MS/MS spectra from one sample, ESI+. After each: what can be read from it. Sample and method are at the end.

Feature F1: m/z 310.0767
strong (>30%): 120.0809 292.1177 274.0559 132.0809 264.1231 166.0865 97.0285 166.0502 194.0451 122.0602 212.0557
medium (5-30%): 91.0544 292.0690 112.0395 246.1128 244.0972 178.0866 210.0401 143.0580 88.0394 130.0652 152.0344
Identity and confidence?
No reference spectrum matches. No confident formula. Neutral losses: 2 H2O to 274.0559. Fragments with one fitting formula: 112.0395 C5H6NO2+, 97.0285 C5H5O2+, 91.0544 C7H7+, 88.0394 C3H6NO2+. Eluted at 4.8 min.

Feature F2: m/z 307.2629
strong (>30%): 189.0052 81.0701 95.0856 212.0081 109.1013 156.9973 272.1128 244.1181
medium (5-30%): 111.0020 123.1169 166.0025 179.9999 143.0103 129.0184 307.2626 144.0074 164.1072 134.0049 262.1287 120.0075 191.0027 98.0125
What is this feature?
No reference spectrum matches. No confident formula. Fragments with one fitting formula: 123.1169 C9H15+, 109.1013 C8H13+, 95.0856 C7H11+, 81.0701 C6H9+. Eluted at 5.1 min.

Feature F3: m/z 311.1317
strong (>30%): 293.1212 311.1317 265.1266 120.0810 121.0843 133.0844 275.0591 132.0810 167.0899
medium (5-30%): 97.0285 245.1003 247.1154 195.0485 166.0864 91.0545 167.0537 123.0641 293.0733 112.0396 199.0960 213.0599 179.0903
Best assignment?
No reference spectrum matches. No confident formula. Neutral losses: H2O to 293.1212, CH2O2 to 265.1266, CH2O2 + H2O to 247.1154, C5H8O4 to 179.0903. Fragments with one fitting formula: 132.0810 C9H10N+, 120.0810 C8H10N+, 112.0396 C5H6NO2+, 97.0285 C5H5O2+, 91.0545 C7H7+. Eluted at 4.8 min.

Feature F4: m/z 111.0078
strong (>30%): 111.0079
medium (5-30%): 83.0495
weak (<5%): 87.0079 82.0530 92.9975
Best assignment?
Best ion formula, uncertain: C5H3O3+. May be an in-source fragment. Eluted at 5.1 min.

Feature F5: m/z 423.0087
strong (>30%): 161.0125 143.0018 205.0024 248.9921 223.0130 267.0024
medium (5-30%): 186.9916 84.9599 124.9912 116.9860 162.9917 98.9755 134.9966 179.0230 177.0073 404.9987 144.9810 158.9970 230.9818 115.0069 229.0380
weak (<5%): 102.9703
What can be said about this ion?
Reads as metal adduct ion. Eluted at 5.1 min.

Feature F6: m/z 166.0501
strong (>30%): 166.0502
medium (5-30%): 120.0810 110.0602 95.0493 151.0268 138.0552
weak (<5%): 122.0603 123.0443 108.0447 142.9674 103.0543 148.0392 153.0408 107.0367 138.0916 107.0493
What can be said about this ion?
Likely formula C8H7NO3 ([M+H]+, ion C8H8NO3+). Eluted at 4.8 min.
Peaks:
  m/z 95.0493 C6H7O+ (loss of C2HNO2)
  m/z 108.0447 C6H6NO+ (loss of C2H2O2)
  m/z 110.0602 C6H8NO+ (loss of C2O2)
  m/z 122.0603 C7H8NO+ (loss of CO2)
  m/z 123.0443 C7H7O2+ (loss of HNCO)
  m/z 138.0552 C7H8NO2+ (loss of CO)
  m/z 148.0392 C8H6NO2+ (loss of H2O)
  m/z 151.0268 C7H5NO3+•
  m/z 166.0502 C8H8NO3+ (precursor)
Chance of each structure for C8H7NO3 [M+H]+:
  0.45 Coixol, COc1ccc2nc(O)oc2c1
  0.11 5-methoxy-3H-1,3-benzoxazol-2-one, COc1ccc2oc(=O)[nH]c2c1
  0.44 not listed

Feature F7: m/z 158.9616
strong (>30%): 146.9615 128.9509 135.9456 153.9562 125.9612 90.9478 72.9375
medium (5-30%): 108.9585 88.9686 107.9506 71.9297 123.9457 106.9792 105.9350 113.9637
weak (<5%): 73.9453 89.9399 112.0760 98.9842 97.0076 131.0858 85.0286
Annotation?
Reads as inorganic or metal-containing ion. Eluted at 4.9 min.

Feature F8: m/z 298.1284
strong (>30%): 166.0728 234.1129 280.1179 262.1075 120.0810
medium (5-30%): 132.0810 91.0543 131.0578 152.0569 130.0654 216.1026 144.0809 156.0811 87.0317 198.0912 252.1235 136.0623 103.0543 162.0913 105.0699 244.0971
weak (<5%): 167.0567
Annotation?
Likely formula C14H19NO6 ([M+H]+, ion C14H20NO6+). Class: Carboxylic acids and derivatives. Eluted at 5.2 min.
Peaks:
  m/z 91.0543 C7H7+
  m/z 103.0543 C8H7+
  m/z 105.0699 C8H9+
  m/z 120.0810 C8H10N+
  m/z 130.0654 C9H8N+
  m/z 132.0810 C9H10N+
  m/z 144.0809 C10H10N+
  m/z 156.0811 C11H10N+
  m/z 162.0913 C10H12NO+
  m/z 198.0912 C13H12NO+
  m/z 216.1026 C13H14NO2+ (loss of CH6O4)
  m/z 234.1129 C13H16NO3+ (loss of CH2O2 + H2O)
  m/z 244.0971 C14H14NO3+ (loss of 3 H2O)
  m/z 252.1235 C13H18NO4+ (loss of CH2O2)
  m/z 262.1075 C14H16NO4+ (loss of 2 H2O)
  m/z 280.1179 C14H18NO5+ (loss of H2O)
Chance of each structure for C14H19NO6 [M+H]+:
  0.17 O=C(O)C(Cc1ccccc1)NCC(=O)C(O)C(O)CO
  0.14 O=C(O)C(Cc1ccccc1)NCC1(O)OCC(O)C1O
  0.69 not listed

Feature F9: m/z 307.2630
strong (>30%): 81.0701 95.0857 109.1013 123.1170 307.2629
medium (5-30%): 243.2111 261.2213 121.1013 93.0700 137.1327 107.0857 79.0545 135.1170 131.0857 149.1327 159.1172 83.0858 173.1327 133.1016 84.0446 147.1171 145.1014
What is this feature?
Likely formula C20H34O2 ([M+H]+, ion C20H35O2+). Class: Fatty Acyls. Eluted at 4.8 min.
Peaks:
  m/z 79.0545 C6H7+
  m/z 81.0701 C6H9+
  m/z 83.0858 C6H11+
  m/z 93.0700 C7H9+
  m/z 95.0857 C7H11+
  m/z 107.0857 C8H11+
  m/z 109.1013 C8H13+
  m/z 121.1013 C9H13+
  m/z 123.1170 C9H15+
  m/z 131.0857 C10H11+
  m/z 133.1016 C10H13+
  m/z 135.1170 C10H15+
  m/z 137.1327 C10H17+
  m/z 145.1014 C11H13+
  m/z 147.1171 C11H15+
  m/z 149.1327 C11H17+
  m/z 159.1172 C12H15+
  m/z 243.2111 C18H27+ (loss of C2H8O2)
  m/z 261.2213 C18H29O+ (loss of C2H6O)
  m/z 307.2629 C20H35O2+ (precursor)

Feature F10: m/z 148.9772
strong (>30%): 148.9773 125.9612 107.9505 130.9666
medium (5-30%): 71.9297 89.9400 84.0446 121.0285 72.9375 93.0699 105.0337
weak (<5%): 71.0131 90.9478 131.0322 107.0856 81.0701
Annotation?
Probably not a sample metabolite as such: iron adduct ion, FeC2H7NO3+. Eluted at 4.8 min.

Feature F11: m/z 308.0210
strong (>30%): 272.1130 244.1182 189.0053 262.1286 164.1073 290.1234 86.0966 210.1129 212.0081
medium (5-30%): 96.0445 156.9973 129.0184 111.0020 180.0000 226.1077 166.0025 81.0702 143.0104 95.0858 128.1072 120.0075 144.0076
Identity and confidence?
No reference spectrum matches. No confident formula. Fragments with one fitting formula: 96.0445 C5H6NO+, 95.0858 C7H11+, 86.0966 C5H12N+, 81.0702 C6H9+. Eluted at 5.1 min.

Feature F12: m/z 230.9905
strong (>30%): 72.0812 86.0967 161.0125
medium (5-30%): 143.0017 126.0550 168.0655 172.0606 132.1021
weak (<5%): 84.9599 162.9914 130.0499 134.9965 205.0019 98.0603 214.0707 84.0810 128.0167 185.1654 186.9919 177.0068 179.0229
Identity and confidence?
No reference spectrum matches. No confident formula. Eluted at 5.2 min.

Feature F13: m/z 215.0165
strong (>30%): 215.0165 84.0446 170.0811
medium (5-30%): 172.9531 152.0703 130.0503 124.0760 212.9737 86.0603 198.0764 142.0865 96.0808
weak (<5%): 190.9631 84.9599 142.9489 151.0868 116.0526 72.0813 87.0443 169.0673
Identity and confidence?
Best ion formula, uncertain: C6H8NaO7+. Another ion of the same compound would help confirm this. Much of the strong signal is not assigned to this ion. Eluted at 5.0 min.

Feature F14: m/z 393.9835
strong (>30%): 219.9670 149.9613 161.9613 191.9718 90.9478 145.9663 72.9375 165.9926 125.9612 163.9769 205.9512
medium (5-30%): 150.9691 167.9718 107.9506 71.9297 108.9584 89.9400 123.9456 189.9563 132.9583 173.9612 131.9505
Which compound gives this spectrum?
Reads as inorganic or metal-containing ion. Eluted at 5.1 min.

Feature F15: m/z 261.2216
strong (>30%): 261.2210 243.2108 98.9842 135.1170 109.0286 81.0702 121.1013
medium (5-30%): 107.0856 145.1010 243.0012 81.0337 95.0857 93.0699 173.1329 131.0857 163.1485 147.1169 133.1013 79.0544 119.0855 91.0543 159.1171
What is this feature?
A weak lead: FA 18:3, C18H30O2, [M+H-H2O]+. Eluted at 5.0 min.
Peaks:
  m/z 79.0544 C6H7+
  m/z 81.0337 C5H5O+
  m/z 81.0702 C6H9+
  m/z 91.0543 C7H7+
  m/z 93.0699 C7H9+
  m/z 95.0857 C7H11+
  m/z 107.0856 C8H11+
  m/z 119.0855 C9H11+
  m/z 121.1013 C9H13+
  m/z 131.0857 C10H11+
  m/z 133.1013 C10H13+
  m/z 135.1170 C10H15+
  m/z 145.1010 C11H13+
  m/z 147.1169 C11H15+
  m/z 159.1171 C12H15+
  m/z 163.1485 C12H19+ (loss of C6H10O)
  m/z 173.1329 C13H17+ (loss of C5H12O)
  m/z 243.2108 C18H27+ (loss of H2O)
  m/z 261.2210 C18H29O+ (precursor)

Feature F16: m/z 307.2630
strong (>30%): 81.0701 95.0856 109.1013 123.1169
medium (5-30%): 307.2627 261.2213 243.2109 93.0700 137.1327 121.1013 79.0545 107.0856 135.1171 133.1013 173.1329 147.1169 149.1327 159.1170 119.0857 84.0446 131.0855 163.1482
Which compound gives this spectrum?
Likely formula C20H34O2 ([M+H]+, ion C20H35O2+). Eluted at 5.0 min.
Peaks:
  m/z 79.0545 C6H7+
  m/z 81.0701 C6H9+
  m/z 93.0700 C7H9+
  m/z 95.0856 C7H11+
  m/z 107.0856 C8H11+
  m/z 109.1013 C8H13+
  m/z 119.0857 C9H11+
  m/z 121.1013 C9H13+
  m/z 123.1169 C9H15+
  m/z 131.0855 C10H11+
  m/z 133.1013 C10H13+
  m/z 135.1171 C10H15+
  m/z 137.1327 C10H17+
  m/z 147.1169 C11H15+
  m/z 149.1327 C11H17+
  m/z 159.1170 C12H15+
  m/z 163.1482 C12H19+
  m/z 243.2109 C18H27+ (loss of C2H8O2)
  m/z 261.2213 C18H29O+ (loss of C2H6O)
  m/z 307.2627 C20H35O2+ (precursor)

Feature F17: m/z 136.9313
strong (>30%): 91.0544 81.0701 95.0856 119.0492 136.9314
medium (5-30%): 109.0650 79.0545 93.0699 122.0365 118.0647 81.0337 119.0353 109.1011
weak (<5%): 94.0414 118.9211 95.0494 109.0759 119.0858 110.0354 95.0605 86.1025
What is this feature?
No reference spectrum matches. No confident formula. Eluted at 4.9 min.

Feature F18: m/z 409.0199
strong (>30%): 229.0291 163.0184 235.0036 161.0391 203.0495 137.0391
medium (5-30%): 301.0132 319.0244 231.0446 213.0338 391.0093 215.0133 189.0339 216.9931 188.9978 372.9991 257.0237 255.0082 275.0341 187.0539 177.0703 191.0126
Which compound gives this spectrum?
Reads as metal adduct ion. Eluted at 5.1 min.

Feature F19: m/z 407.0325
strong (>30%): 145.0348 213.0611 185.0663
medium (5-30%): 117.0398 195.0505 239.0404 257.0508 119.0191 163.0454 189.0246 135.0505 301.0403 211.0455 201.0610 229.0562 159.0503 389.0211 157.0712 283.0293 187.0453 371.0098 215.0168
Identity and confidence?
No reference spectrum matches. No confident formula. Eluted at 5.1 min.

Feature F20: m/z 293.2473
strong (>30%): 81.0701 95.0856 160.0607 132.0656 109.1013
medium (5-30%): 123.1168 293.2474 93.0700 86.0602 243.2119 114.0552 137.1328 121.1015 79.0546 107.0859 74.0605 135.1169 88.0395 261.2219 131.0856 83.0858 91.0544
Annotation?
Likely formula C19H32O2 ([M+H]+, ion C19H33O2+). Eluted at 5.0 min.
Peaks:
  m/z 79.0546 C6H7+
  m/z 81.0701 C6H9+
  m/z 83.0858 C6H11+
  m/z 91.0544 C7H7+
  m/z 93.0700 C7H9+
  m/z 95.0856 C7H11+
  m/z 107.0859 C8H11+
  m/z 109.1013 C8H13+
  m/z 121.1015 C9H13+
  m/z 123.1168 C9H15+
  m/z 131.0856 C10H11+
  m/z 135.1169 C10H15+
  m/z 137.1328 C10H17+
  m/z 243.2119 C18H27+ (loss of CH6O2)
  m/z 261.2219 C18H29O+ (loss of CH4O)
  m/z 293.2474 C19H33O2+ (precursor)

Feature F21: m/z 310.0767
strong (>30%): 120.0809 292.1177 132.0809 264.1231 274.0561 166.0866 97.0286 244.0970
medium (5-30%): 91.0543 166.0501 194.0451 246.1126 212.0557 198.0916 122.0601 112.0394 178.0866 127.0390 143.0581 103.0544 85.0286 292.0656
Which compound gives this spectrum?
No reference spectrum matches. No confident formula. Neutral losses: H2O to 292.0656, 2 H2O to 274.0561. Fragments with one fitting formula: 112.0394 C5H6NO2+, 103.0544 C8H7+, 97.0286 C5H5O2+, 91.0543 C7H7+, 85.0286 C4H5O2+. Eluted at 4.9 min.

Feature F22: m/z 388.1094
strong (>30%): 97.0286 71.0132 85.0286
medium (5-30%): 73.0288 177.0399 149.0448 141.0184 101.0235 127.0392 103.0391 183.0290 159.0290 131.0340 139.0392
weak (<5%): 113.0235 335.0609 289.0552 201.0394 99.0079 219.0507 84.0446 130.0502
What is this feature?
Tentatively Digalacturonate, O=C(O)C1OC(OC2C(C(=O)O)OC(O)C(O)C2O)C(O)C(O)C1O or a related isomer (C12H18O13, [M+NH4]+). Eluted at 4.8 min.
Peaks:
  m/z 71.0132 C3H3O2+
  m/z 73.0288 C3H5O2+
  m/z 85.0286 C4H5O2+
  m/z 97.0286 C5H5O2+
  m/z 101.0235 C4H5O3+
  m/z 103.0391 C4H7O3+
  m/z 113.0235 C5H5O3+
  m/z 127.0392 C6H7O3+
  m/z 131.0340 C5H7O4+
  m/z 139.0392 C7H7O3+
  m/z 141.0184 C6H5O4+
  m/z 149.0448 C5H9O5+
  m/z 159.0290 C6H7O5+
  m/z 177.0399 C6H9O6+
  m/z 183.0290 C8H7O5+
  m/z 201.0394 C8H9O6+
  m/z 289.0552 C11H13O9+ (loss of CH9NO4)
  m/z 335.0609 C12H15O11+ (loss of 2 H2O + NH3)
Chance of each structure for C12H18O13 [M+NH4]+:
  0.23 O=CC(O)C(O)C(O)C(O)C(=O)OC(C=O)C(O)C(O)C(O)C(=O)O
  0.17 Digalacturonate, O=C(O)C1OC(OC2C(C(=O)O)OC(O)C(O)C2O)C(O)C(O)C1O
  0.60 not listed

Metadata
Species named by the depositors: Solanum lycopersicum
Acquired on: Q Exactive
Preparation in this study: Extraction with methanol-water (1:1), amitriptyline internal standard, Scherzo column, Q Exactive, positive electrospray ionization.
This injection: extract: methanol-water (1:1); method: Scherzo column, positive ESI, Q Exactive
Study: Tomato Endophyte Positive Mode
Accession: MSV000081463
